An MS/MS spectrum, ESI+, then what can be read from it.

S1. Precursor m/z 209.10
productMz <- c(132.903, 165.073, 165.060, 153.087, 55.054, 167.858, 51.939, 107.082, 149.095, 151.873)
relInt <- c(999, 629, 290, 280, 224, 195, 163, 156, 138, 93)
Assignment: Reads as inorganic or metal-containing ion. This scan alone may not settle the call. tR 1007 s.

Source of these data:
Organism or sample type: Mus musculus
MS platform: ABI Sciex 5600 TripleTOF
Study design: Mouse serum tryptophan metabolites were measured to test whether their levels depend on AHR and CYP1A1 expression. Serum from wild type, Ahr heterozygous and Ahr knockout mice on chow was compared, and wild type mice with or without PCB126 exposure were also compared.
Sample: material: serum; treatment: none (chow diet); genotype: wild type; chromatography: Reversed phase; ACQUITY UPLC BEH C18 (100 x 2.1mm,1.7um)
Study: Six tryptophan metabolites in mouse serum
